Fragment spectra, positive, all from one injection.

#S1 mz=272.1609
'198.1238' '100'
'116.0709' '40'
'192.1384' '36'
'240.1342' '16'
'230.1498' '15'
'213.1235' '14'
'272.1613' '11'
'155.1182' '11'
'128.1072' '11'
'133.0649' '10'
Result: Fragments with one fitting formula: 155.1182 C8H15N2O+, 128.1072 C7H14NO+, 116.0709 C5H10NO2+. RT 25.6 min.

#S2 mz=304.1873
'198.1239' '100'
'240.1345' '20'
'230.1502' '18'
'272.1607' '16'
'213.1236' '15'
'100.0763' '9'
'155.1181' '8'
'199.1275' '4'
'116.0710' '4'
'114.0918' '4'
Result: Fragments with one fitting formula: 155.1181 C8H15N2O+, 100.0763 C5H10NO+. RT 25.8 min.

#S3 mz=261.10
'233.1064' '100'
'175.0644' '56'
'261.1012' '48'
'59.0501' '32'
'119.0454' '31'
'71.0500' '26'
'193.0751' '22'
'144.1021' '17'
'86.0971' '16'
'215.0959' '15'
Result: Fragments with one fitting formula: 144.1021 C7H14NO2+. RT 26.4 min.

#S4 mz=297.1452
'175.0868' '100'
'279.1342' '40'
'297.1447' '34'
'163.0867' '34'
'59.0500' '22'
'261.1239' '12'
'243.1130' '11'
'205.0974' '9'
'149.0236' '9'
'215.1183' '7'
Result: Fragments with one fitting formula: 163.0867 C9H11N2O+. RT 26.1 min.

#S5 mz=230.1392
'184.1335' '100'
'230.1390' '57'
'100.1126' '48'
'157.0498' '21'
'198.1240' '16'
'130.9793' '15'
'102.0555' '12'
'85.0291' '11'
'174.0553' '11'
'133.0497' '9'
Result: Fragments with one fitting formula: 157.0498 C7H9O4+, 133.0497 C5H9O4+, 102.0555 C4H8NO2+, 100.1126 C6H14N+. RT 25.3 min.

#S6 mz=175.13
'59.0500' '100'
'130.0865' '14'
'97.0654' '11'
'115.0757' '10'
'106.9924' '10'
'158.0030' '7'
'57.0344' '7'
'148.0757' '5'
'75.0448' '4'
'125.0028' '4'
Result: Fragments with one fitting formula: 130.0865 C6H12NO2+, 115.0757 C6H11O2+. RT 25.7 min.

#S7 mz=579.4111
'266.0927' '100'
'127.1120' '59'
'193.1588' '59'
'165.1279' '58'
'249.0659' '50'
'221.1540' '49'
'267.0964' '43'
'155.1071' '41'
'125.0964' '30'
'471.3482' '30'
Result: Fragments with one fitting formula: 165.1279 C11H17O+, 155.1071 C9H15O2+, 127.1120 C8H15O+, 125.0964 C8H13O+. RT 26.3 min.

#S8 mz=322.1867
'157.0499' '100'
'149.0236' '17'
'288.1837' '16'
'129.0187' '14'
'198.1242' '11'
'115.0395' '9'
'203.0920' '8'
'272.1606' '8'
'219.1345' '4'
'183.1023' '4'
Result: Fragments with one fitting formula: 115.0395 C5H7O3+. RT 25.6 min.

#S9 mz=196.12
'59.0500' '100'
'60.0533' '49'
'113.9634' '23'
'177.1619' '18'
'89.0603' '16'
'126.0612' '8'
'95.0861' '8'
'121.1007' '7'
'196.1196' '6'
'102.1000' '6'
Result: Fragments with one fitting formula: 89.0603 C4H9O2+. Commonly read as 89.0603 (polyethylene glycol unit), though other structures fit. RT 25.6 min.

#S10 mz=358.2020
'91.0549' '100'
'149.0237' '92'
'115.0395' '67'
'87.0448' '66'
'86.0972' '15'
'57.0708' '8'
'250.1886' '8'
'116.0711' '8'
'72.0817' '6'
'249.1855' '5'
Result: Fragments with one fitting formula: 116.0711 C5H10NO2+, 115.0395 C5H7O3+. RT 25.8 min.

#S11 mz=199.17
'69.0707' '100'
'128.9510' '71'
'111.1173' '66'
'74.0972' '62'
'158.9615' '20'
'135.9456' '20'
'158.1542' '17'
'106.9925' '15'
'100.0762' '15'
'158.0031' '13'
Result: Fragments with one fitting formula: 158.1542 C9H20NO+, 111.1173 C8H15+. RT 25.9 min.

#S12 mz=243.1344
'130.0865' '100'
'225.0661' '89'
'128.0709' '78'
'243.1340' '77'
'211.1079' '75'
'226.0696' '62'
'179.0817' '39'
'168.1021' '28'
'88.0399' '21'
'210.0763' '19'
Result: Fragments with one fitting formula: 130.0865 C6H12NO2+, 128.0709 C6H10NO2+, 88.0399 C3H6NO2+. RT 26.1 min.

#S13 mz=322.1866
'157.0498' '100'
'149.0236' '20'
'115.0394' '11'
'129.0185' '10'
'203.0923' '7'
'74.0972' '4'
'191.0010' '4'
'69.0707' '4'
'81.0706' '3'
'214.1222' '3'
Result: Fragments with one fitting formula: 115.0394 C5H7O3+. RT 26.3 min.

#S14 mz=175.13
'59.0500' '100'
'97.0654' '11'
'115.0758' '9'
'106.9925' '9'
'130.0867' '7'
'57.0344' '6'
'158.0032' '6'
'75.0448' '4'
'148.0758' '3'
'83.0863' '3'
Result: Fragments with one fitting formula: 130.0867 C6H12NO2+. RT 26.3 min.

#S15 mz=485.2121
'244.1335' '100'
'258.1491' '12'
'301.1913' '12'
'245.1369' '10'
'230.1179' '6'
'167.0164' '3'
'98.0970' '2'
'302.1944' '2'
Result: No confident match or formula. RT 25.6 min.

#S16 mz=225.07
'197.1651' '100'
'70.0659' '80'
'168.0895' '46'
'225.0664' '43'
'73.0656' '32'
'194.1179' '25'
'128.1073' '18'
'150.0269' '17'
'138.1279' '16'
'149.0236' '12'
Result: Unknown. RT 26.4 min.

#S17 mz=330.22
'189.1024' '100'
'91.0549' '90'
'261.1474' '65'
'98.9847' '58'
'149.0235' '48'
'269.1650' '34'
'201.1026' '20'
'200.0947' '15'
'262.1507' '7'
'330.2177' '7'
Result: Fragments with one fitting formula: 91.0549 C7H7+. Commonly read as 91.0549 (benzyl or tropylium), though other structures fit. RT 26.2 min.

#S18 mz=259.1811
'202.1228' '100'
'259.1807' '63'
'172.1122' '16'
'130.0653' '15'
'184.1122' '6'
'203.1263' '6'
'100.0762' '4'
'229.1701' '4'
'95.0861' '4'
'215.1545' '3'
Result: Fragments with one fitting formula: 172.1122 C12H14N+, 130.0653 C9H8N+. RT 25.6 min.

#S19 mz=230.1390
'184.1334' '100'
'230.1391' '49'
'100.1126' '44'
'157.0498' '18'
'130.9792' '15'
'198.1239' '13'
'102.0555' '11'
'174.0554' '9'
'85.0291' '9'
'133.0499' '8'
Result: Fragments with one fitting formula: 157.0498 C7H9O4+, 133.0499 C5H9O4+, 102.0555 C4H8NO2+, 100.1126 C6H14N+. RT 25.7 min.

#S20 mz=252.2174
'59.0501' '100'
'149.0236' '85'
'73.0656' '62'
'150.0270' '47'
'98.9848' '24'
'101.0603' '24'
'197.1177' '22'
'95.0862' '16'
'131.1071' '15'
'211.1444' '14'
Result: Not annotated. RT 26.2 min.

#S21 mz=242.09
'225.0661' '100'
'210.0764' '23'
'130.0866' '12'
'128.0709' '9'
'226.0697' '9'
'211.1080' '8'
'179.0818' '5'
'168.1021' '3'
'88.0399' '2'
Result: Fragments with one fitting formula: 130.0866 C6H12NO2+. RT 26.3 min.

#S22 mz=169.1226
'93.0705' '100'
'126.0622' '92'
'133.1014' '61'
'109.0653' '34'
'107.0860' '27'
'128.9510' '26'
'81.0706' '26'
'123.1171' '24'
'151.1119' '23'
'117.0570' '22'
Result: Fragments with one fitting formula: 151.1119 C10H15O+, 123.1171 C9H15+, 109.0653 C7H9O+, 107.0860 C8H11+, 93.0705 C7H9+. RT 26.3 min.

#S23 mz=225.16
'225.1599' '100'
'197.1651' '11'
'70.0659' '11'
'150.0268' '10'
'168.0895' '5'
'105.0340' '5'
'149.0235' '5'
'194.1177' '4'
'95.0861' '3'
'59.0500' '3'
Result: Fragments with one fitting formula: 95.0861 C7H11+. RT 25.8 min.

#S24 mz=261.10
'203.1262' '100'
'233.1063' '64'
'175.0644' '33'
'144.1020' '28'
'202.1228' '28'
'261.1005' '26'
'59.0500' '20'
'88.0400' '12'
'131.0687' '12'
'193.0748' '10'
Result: Fragments with one fitting formula: 144.1020 C7H14NO2+, 88.0400 C3H6NO2+. RT 25.8 min.

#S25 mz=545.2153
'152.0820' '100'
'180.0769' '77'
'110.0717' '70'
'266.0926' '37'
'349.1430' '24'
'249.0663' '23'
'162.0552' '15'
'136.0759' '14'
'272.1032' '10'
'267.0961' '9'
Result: Fragments with one fitting formula: 152.0820 C7H10N3O+, 136.0759 C8H10NO+, 110.0717 C5H8N3+. Commonly read as 110.0717 (histidine immonium), though other structures fit. RT 26.2 min.

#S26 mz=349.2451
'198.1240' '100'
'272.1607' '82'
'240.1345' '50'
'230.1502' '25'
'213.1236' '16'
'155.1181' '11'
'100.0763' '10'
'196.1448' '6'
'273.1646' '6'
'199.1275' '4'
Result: Fragments with one fitting formula: 155.1181 C8H15N2O+, 100.0763 C5H10NO+. RT 25.6 min.

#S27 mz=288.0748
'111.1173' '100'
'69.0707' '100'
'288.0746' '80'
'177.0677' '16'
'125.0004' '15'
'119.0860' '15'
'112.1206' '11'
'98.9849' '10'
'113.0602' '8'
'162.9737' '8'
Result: Fragments with one fitting formula: 113.0602 C6H9O2+, 111.1173 C8H15+. RT 26.3 min.

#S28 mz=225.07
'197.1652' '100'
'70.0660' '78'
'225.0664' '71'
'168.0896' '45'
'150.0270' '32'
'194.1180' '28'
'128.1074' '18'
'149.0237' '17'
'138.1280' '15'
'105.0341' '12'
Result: Unknown. RT 26.0 min.

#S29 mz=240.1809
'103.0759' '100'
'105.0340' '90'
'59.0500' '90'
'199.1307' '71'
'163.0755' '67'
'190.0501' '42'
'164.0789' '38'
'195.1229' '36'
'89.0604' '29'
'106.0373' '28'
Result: Not annotated. RT 25.4 min.

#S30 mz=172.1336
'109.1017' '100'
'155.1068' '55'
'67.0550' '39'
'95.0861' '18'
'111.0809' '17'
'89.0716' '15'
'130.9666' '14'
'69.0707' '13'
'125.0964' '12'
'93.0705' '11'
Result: Fragments with one fitting formula: 155.1068 C9H15O2+, 125.0964 C8H13O+, 111.0809 C7H11O+, 109.1017 C8H13+, 95.0861 C7H11+. RT 25.8 min.

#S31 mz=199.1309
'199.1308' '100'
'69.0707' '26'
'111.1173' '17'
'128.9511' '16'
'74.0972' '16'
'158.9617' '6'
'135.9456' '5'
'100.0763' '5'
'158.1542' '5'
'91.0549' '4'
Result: No annotation. RT 25.8 min.

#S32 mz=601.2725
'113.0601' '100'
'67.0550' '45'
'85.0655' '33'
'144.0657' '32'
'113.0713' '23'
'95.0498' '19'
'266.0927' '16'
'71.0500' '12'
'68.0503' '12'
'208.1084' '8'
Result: Fragments with one fitting formula: 144.0657 C6H10NO3+, 113.0713 C5H9N2O+, 113.0601 C6H9O2+, 95.0498 C6H7O+. RT 26.3 min.

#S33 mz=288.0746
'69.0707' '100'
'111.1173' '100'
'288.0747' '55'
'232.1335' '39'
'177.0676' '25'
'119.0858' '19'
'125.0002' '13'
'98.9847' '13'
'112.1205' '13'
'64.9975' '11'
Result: Fragments with one fitting formula: 111.1173 C8H15+. RT 25.9 min.

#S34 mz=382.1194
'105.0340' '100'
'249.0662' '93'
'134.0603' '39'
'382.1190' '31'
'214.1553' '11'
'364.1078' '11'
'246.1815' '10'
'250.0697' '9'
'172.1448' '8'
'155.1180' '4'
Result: Fragments with one fitting formula: 172.1448 C8H18N3O+. RT 25.7 min.

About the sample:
Source: Aspergillus terreus
MS platform: Q Exactive
Dataset: FAC-MS A terreus
Accession: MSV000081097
